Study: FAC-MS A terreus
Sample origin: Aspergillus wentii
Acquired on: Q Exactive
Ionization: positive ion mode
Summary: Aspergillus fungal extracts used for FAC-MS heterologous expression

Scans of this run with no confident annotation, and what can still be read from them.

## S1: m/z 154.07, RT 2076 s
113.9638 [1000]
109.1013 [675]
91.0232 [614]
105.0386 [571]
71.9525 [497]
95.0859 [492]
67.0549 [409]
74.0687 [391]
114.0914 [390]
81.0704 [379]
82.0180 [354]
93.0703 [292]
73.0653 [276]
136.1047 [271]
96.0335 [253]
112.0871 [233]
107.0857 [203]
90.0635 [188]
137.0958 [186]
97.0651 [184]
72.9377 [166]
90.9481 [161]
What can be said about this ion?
Small ions: 107.0857 C8H11+, 95.0859 C7H11+, 93.0703 C7H9+.

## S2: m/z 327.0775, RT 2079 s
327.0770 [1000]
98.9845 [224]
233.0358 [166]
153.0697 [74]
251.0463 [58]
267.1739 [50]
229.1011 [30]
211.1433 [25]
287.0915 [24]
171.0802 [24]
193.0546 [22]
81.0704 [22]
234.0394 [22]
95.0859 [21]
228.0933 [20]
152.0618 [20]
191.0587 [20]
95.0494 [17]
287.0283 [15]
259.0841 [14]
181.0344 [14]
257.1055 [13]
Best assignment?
Small ions: 95.0859 C7H11+, 95.0494 C6H7O+.

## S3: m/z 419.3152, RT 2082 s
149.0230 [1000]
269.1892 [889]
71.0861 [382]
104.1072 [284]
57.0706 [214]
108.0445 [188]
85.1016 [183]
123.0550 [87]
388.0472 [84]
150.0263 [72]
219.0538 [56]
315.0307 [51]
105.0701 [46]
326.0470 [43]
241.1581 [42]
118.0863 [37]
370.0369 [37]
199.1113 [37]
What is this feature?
Small ions: 123.0550 C6H7N2O+, 108.0445 C6H6NO+, 104.1072 C5H14NO+, 85.1016 C6H13+. Often a marker: 104.1072 (choline); isomers are possible.

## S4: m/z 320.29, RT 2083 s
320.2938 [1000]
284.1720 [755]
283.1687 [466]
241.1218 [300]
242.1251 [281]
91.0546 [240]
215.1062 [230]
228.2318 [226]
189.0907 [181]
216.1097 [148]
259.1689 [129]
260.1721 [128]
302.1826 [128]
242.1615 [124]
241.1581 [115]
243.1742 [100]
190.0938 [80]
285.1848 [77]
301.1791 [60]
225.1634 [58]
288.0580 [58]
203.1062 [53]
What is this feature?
Small ions: 91.0546 C7H7+. Often a marker: 91.0546 (benzyl or tropylium); isomers are possible.

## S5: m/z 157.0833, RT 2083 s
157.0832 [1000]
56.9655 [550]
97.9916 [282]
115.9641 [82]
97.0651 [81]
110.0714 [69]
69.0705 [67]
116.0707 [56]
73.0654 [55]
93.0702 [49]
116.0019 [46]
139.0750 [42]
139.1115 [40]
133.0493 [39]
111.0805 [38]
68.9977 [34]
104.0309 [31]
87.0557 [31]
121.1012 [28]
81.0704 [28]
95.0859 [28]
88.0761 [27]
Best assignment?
Small ions: 116.0707 C5H10NO2+, 110.0714 C5H8N3+, 87.0557 C3H7N2O+.

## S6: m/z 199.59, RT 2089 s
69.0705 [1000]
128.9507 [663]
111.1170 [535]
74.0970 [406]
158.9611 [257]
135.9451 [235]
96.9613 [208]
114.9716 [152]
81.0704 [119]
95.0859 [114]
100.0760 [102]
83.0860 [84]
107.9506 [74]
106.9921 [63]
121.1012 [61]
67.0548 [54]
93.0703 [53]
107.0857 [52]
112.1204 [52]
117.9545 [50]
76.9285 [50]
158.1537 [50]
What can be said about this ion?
No annotation.

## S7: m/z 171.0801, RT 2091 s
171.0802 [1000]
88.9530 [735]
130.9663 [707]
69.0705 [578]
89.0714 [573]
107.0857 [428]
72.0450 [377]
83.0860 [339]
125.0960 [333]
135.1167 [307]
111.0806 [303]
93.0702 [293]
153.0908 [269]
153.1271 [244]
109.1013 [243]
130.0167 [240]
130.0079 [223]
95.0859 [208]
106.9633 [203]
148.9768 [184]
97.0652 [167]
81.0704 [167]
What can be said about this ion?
Small ions: 109.1013 C8H13+, 107.0857 C8H11+, 97.0652 C6H9O+, 95.0859 C7H11+, 93.0702 C7H9+.

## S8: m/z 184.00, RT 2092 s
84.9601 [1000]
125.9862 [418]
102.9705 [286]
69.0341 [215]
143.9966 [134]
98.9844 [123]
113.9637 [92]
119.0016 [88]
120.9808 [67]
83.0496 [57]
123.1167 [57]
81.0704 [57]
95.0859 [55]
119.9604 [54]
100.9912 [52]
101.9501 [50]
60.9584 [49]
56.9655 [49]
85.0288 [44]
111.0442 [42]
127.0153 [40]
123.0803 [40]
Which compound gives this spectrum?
Unknown.
